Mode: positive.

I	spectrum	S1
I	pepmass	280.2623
81.071 30 "C6H9+"
83.084 27 "C6H11+"
95.085 18 "C7H11+"
97.103 20
114.092 20 "C6H12NO+"
123.119 18
133.102 23 "C10H13+"
137.097 17 "C9H13O+"
156.136 15 "C9H18NO+"
167.133 15
221.226 17 "C16H29+ (C2H5NO lost)"
245.227 30 "C18H29+ (H2O + NH3 lost)"
263.234 79 "C18H31O+ (NH3 lost)"
280.266 100
Interpretation: A weak lead: FA 18:2 amide, C18H33NO, [M+H]+. RT 5.0 min.

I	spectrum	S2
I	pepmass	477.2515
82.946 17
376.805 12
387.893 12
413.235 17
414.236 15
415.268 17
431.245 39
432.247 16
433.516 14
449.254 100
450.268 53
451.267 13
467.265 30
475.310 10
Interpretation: Losses from the precursor: CO to 449.254, CH2O2 to 431.245, CH2O2 + H2O to 413.235. No confident formula. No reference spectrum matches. RT 4.1 min.

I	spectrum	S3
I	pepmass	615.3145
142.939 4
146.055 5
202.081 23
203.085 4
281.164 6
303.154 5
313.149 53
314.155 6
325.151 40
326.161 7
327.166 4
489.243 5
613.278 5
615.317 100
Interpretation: Tentative composition C33H44N4NaO6+. RT 3.8 min.
Candidates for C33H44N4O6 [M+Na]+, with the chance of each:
  Urobilinogen, CCC1=C(C)C(Cc2[nH]c(Cc3[nH]c(CC4NC(=O)C(C)=C4CC)c(C)c3CCC(=O)O)c(CCC(=O)O)c2C)NC1=O 0.46
  other 0.54

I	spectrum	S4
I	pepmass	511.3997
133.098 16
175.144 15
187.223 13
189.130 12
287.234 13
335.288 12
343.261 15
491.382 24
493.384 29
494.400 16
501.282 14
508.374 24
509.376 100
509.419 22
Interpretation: Tentative composition C30H55O6+. Another ion of the same compound would help confirm this. Some main peaks are unassigned, so the spectrum may be mixed. RT 5.1 min.

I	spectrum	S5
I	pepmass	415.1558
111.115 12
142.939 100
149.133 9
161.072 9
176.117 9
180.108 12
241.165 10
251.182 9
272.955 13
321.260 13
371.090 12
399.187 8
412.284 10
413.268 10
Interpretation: Fragments with one fitting formula: 149.133 C11H17+, 111.115 C8H15+. No confident formula. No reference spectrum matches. RT 3.5 min.

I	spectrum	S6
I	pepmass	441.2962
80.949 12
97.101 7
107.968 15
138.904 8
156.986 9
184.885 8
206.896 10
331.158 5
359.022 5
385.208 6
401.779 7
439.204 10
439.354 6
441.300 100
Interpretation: Fragments with one fitting formula: 97.101 C7H13+. No confident formula. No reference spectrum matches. RT 6.1 min.

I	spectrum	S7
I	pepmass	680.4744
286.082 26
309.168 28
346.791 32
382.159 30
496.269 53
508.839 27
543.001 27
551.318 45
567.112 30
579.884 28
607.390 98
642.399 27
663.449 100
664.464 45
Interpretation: Tentative composition C42H67NO4P+. This scan alone may not settle the call. Some main peaks are unassigned, so the spectrum may be mixed. RT 6.3 min.

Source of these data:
Organism: Homo sapiens
Mass spectrometer: maXis
Preparation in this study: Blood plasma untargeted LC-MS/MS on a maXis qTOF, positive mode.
Run details: clinical group: after antibiotics; material: blood plasma; time: 000 min after dosing; method: LC-MS/MS positive mode maXis; treatment: probe drugs (omeprazole, dextromethorphan, caffeine, midazolam)
Title: INN - Drug Metabolism Blood
